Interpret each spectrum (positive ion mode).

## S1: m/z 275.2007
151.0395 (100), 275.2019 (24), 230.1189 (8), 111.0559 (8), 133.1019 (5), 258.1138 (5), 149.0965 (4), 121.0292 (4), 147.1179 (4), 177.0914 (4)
Ion formula probably C18H27O2+. Another ion of the same compound would help confirm this. Some main peaks are unassigned, so the spectrum may be mixed. Retention 10.3 min.

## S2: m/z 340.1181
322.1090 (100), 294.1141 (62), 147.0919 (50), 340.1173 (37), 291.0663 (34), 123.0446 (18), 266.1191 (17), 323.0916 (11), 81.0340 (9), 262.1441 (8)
Mass differences fit H2O to 322.1090, CH2O2 to 294.1141, C2H2O3 to 266.1191. Fragments with one fitting formula: 147.0919 C9H11N2+, 123.0446 C7H7O2+, 81.0340 C5H5O+. Candidate ion formulas, none certain: C11H22N3O7S+ (score 0.13, explains 80%). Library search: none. Retention 10.3 min.

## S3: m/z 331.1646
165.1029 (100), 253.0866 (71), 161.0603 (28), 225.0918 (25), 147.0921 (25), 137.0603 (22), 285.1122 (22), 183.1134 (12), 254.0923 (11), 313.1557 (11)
Reads as metal adduct ion. (p = 0.51). Retention 10.3 min.

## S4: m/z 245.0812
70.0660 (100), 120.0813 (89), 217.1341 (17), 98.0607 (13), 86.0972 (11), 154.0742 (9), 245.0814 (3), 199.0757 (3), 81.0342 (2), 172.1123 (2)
Fragments with one fitting formula: 98.0607 C5H8NO+, 86.0972 C5H12N+, 70.0660 C4H8N+. No formula scored well. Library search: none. Retention 10.3 min.

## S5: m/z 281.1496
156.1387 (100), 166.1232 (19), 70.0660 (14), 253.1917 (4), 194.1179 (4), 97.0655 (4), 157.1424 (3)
Ion formula probably C14H21N2O4+. (p = 0.74). Retention 10.2 min.
Peaks:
- 70.0660 = C4H8N+
- 156.1387 = C9H18NO+ loss of C5H3NO3
- 166.1232 = C10H16NO+ loss of C4H5NO3

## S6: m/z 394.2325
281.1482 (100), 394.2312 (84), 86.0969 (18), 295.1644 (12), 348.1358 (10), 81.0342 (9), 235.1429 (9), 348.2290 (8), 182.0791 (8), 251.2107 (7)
Fragments with one fitting formula: 86.0969 C5H12N+, 81.0342 C5H5O+. No formula scored well. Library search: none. Retention 10.3 min.

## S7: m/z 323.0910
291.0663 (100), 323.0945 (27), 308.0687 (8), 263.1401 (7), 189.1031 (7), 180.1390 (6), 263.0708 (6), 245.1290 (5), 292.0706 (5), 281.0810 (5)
Ion formula probably C19H15O5+. (p = 0.52). Retention 10.2 min.
Peaks:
- 263.0708 = C17H11O3+ loss of C2H4O2
- 281.0810 = C17H13O4+ loss of C2H2O
- 291.0663 = C18H11O4+ loss of CH4O
- 323.0945 = precursor

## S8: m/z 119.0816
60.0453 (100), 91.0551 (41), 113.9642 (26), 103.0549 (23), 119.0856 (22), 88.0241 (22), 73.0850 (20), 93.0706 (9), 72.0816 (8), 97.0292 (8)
Ion formula probably C4H11N2O2+. The call may need more than this one scan. Retention 10.3 min.

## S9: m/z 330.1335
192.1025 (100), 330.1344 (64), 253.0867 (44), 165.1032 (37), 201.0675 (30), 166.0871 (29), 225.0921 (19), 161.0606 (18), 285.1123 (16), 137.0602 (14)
Ion C18H20NO5+, likely [M+H]+ of C18H19NO5; structure open. (p = 0.71). Retention 10.3 min.
Peaks:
- 137.0602 = C8H9O2+ loss of C10H11NO3
- 161.0606 = C10H9O2+ loss of C8H11NO3
- 166.0871 = C9H12NO2+ loss of C9H8O3
- 192.1025 = C11H14NO2+ loss of C7H6O3
- 225.0921 = C15H13O2+ loss of C3H7NO3
- 253.0867 = C16H13O3+ loss of C2H7NO2
- 285.1123 = C17H17O4+ loss of CH3NO
- 330.1344 = precursor

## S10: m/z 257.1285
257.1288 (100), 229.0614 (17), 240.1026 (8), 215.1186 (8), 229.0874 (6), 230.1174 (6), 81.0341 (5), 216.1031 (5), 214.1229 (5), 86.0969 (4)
Ion formula probably C15H17N2O2+. (p = 0.54). Retention 10.2 min.
Peaks:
- 81.0341 = C5H5O+ loss of C10H12N2O
- 86.0969 = C5H12N+ loss of C10H5NO2
- 214.1229 = C14H16NO+ loss of HNCO
- 215.1186 = C13H15N2O+ loss of C2H2O
- 216.1031 = C13H14NO2+ loss of C2H3N
- 240.1026 = C15H14NO2+ loss of NH3
- 257.1288 = precursor

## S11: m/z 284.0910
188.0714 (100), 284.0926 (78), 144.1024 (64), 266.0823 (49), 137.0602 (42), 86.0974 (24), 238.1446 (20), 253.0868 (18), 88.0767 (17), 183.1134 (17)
Mass differences fit H2O to 266.0823. Candidate ion formulas, none certain: C16H14NO4+ (score 0.70, explains 69%). The first would be C16H13NO4 as [M+H]+. If C16H14NO4+: fragment formulas: 266.0823 C16H12NO3+, 188.0714 C11H10NO2+, 137.0602 C8H9O2+. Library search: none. Retention 10.3 min.

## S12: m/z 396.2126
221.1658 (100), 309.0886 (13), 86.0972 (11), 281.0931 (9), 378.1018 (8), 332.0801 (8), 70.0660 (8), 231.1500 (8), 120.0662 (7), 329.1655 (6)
Fragments with one fitting formula: 120.0662 C4H10NO3+, 86.0972 C5H12N+, 70.0660 C4H8N+. Candidate ion formulas, none certain: C19H30N3O6+ (score 0.18, explains 56%). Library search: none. Retention 10.3 min.

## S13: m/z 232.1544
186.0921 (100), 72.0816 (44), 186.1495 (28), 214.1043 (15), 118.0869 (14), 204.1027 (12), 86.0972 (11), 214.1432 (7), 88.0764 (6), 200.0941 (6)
Ion formula C11H22NO4+; adduct and structure open. Retention 10.3 min.

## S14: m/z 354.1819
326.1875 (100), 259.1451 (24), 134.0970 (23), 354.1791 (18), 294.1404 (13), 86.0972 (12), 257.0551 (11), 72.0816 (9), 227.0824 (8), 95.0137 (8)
Mass differences fit CO to 326.1875. Fragments with one fitting formula: 134.0970 C9H12N+, 95.0137 C5H3O2+, 86.0972 C5H12N+, 72.0816 C4H10N+. Candidate ion formulas, none certain: C20H24N3O3+ (score 0.12, explains 72%). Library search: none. Retention 10.3 min.

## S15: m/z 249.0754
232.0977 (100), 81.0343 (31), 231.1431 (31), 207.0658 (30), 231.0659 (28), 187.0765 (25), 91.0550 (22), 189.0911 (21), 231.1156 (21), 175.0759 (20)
Mass differences fit H2O to 231.0659, C2H2O to 207.0658, C2H2O3 to 175.0759. Fragments with one fitting formula: 91.0550 C7H7+, 81.0343 C5H5O+. No formula scored well. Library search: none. Retention 10.3 min.

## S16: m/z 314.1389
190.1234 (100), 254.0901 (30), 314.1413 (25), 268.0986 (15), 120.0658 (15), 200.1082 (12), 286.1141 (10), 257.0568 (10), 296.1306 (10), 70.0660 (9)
Ion formula probably C18H20NO4+. (p = 0.80). Retention 10.3 min.
Peaks:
- 70.0660 = C4H8N+
- 120.0658 = C4H10NO3+ loss of C14H10O
- 190.1234 = C12H16NO+ loss of C6H4O3
- 200.1082 = C13H14NO+ loss of C5H6O3
- 268.0986 = C16H14NO3+ loss of C2H6O
- 296.1306 = C18H18NO3+ loss of H2O
- 314.1413 = precursor

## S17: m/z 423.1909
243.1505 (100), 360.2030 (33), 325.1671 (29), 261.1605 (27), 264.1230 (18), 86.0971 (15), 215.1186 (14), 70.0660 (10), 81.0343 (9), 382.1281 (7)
Fragments with one fitting formula: 86.0971 C5H12N+, 81.0343 C5H5O+, 70.0660 C4H8N+. No formula scored well. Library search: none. Retention 10.2 min.

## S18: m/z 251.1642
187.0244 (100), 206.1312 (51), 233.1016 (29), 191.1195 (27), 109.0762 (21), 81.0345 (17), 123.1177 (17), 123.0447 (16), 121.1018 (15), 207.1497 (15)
Ion C15H23O3+, likely [M+H]+ of C15H22O3; structure open. Retention 10.3 min.

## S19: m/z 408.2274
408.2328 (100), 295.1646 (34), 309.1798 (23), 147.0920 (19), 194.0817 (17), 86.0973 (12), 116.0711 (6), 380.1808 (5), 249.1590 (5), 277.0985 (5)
Fragments with one fitting formula: 147.0920 C9H11N2+, 116.0711 C5H10NO2+, 86.0973 C5H12N+. No formula scored well. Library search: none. Retention 10.2 min.

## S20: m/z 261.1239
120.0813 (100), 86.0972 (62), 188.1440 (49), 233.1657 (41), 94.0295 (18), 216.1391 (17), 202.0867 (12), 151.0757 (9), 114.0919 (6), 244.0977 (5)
Tentatively cyclo(tyrosyl-prolyl), O=C1NC(Cc2ccc(O)cc2)C(=O)N2CCCC12 or a related isomer (C14H16N2O3, [M+H]+). Likely class: Carboxylic acids and derivatives. (p = 0.65). Retention 10.2 min.
Peaks:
- 86.0972 = C5H12N+ loss of C9H5NO3
- 94.0295 = C5H4NO+ loss of C9H13NO2
- 114.0919 = C6H12NO+ loss of C8H5NO2
- 120.0813 = C8H10N+ loss of C6H7NO3
- 151.0757 = C9H11O2+ loss of C5H6N2O
- 202.0867 = C12H12NO2+ loss of C2H5NO
- 244.0977 = C14H14NO3+ loss of NH3
Structure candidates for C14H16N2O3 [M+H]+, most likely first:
- cyclo(tyrosyl-prolyl), O=C1NC(Cc2ccc(O)cc2)C(=O)N2CCCC12 0.65
- cyclo(-L-Phe-D-6-Hyp), O=C1C(Cc2ccccc2)N=C(O)C2(O)CCCN12 0.17
- cyclo(Phe-4-Hyp), O=C1C(Cc2ccccc2)N=C(O)C2CC(O)CN12 0.05
- O=C1NC2CCCN(C2=O)C1Cc1ccc(O)cc1 0.04
- 3S-hydroxylcyclo(S-Pro-S-Phe), O=C1NC(Cc2ccccc2)C(=O)N2C(O)CCC12 0.04
- not listed 0.05

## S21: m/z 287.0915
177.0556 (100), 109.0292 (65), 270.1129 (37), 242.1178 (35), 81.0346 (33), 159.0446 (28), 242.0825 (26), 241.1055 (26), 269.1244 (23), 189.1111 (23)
Fragments with one fitting formula: 109.0292 C6H5O2+. No formula scored well. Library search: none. Retention 10.2 min.

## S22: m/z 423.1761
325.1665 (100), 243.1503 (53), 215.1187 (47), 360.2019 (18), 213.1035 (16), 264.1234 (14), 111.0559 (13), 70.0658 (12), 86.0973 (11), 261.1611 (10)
Candidate ion formulas, none certain: C20H27N2O8+ (score 0.63, explains 80%). The first would be C20H26N2O8 as [M+H]+. If C20H27N2O8+: assigned ions: 325.1665 C17H25O6+, 264.1234 C14H18NO4+, 261.1611 C15H21N2O2+, 243.1503 C15H19N2O+, 215.1187 C13H15N2O+, 213.1035 C13H13N2O+, 111.0559 C5H7N2O+, 86.0973 C5H12N+, 70.0658 C4H8N+. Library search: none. Retention 10.3 min.

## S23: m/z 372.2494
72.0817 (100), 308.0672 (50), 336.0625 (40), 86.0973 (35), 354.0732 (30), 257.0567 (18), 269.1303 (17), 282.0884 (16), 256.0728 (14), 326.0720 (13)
Ion formula probably C18H34N3O5+. Some main peaks are unassigned, so the spectrum may be mixed. Retention 10.3 min.

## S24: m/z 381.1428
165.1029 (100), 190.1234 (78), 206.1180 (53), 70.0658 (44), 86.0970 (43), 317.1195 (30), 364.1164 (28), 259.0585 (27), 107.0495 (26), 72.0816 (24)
Fragments with one fitting formula: 165.1029 C9H13N2O+, 107.0495 C7H7O+, 86.0970 C5H12N+, 72.0816 C4H10N+, 70.0658 C4H8N+. Candidate ion formulas, none certain: C21H21N2O5+ (score 0.31, explains 78%). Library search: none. Retention 10.3 min.

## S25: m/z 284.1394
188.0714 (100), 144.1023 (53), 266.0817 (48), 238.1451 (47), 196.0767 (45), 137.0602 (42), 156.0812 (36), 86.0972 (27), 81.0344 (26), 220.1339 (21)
Ion formula probably C16H18N3O2+. (p = 0.71). Retention 10.2 min.
Peaks:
- 81.0344 = C5H5O+
- 86.0972 = C5H12N+ loss of C11H6N2O2
- 137.0602 = C8H9O2+ loss of C8H9N3
- 156.0812 = C11H10N+ loss of C5H8N2O2
- 188.0714 = C11H10NO2+ loss of C5H8N2
- 196.0767 = C13H10NO+ loss of C3H8N2O
Structure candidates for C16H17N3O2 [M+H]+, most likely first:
- CC1c2[nH]c3ccccc3c2CC2C(=O)N(C)CC(=O)N21 0.16
- not listed 0.84

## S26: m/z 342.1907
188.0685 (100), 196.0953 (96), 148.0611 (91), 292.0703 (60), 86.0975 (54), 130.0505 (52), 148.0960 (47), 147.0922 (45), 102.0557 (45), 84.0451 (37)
Ion C17H28NO6+, likely [M+H]+ of C17H27NO6; structure open. (p = 0.86). Retention 10.3 min.
Peaks:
- 84.0451 = C4H6NO+
- 86.0975 = C5H12N+
- 102.0557 = C4H8NO2+
- 130.0505 = C5H8NO3+
- 148.0611 = C5H10NO4+ loss of C12H18O2

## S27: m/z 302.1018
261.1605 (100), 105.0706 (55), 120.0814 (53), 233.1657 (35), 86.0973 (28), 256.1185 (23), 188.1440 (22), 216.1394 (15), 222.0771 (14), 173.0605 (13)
Ion formula probably C16H16NO5+. Retention 10.2 min.

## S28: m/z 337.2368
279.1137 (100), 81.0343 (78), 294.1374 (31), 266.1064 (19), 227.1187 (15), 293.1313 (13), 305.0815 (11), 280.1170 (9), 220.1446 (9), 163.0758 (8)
Ion C20H33O4+, likely [M+H]+ of C20H32O4; structure open. Retention 10.2 min.

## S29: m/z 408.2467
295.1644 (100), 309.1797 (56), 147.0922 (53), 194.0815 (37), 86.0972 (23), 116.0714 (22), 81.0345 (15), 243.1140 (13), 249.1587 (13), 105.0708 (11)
Ion formula probably C19H35N3NaO5+. Another ion of the same compound would help confirm this. (p = 0.71). Retention 10.2 min.
Peaks:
- 81.0345 = C5H5O+
- 86.0972 = C5H12N+
- 105.0708 = C8H9+
- 116.0714 = C5H10NO2+
- 147.0922 = C9H11N2+
- 194.0815 = C10H12NO3+
- 249.1587 = C12H22N2NaO2+ loss of C7H13NO3
- 295.1644 = C13H24N2NaO4+ loss of C6H11NO
- 309.1797 = C14H26N2NaO4+ loss of C5H9NO

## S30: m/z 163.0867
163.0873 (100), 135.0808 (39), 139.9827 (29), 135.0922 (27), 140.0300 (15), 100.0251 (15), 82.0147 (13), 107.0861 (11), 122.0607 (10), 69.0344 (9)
Ion formula probably C9H11N2O+. Retention 10.2 min.

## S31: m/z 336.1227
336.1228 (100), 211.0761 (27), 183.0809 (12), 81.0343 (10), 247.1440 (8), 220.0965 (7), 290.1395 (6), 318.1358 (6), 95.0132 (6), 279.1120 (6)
Ion formula probably C20H18NO4+. Another ion of the same compound would help confirm this. (p = 0.59). Retention 10.3 min.
Peaks:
- 81.0343 = C5H5O+
- 95.0132 = C5H3O2+
- 183.0809 = C13H11O+ loss of C7H7NO3
- 211.0761 = C14H11O2+ loss of C6H7NO2
- 336.1228 = precursor

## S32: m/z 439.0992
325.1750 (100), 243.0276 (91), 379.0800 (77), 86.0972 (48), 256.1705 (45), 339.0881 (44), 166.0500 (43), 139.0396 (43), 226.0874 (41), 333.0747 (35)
Mass differences fit C2H4O2 to 379.0800. Fragments with one fitting formula: 139.0396 C7H7O3+, 86.0972 C5H12N+. No formula scored well. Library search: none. Retention 10.3 min.

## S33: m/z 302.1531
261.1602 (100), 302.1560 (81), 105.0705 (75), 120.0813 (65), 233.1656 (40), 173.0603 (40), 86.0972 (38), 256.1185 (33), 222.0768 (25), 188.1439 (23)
Fragments with one fitting formula: 120.0813 C8H10N+, 105.0705 C8H9+, 86.0972 C5H12N+. No formula scored well. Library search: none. Retention 10.2 min.

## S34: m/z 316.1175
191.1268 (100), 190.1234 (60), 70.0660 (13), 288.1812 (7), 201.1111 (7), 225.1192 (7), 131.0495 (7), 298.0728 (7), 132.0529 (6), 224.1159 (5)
Ion formula C17H18NO5+; adduct and structure open. A better scan would help confirm this. Retention 10.2 min.

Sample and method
Source given for the study: cereal vinegar sediment (food)
Mass spectrometer: Q Exactive HF-X
Sample metadata: extract: 80% methanol; method: positive mode, HSS T3, Q Exactive HF-X; material: cereal vinegar sediment
Study: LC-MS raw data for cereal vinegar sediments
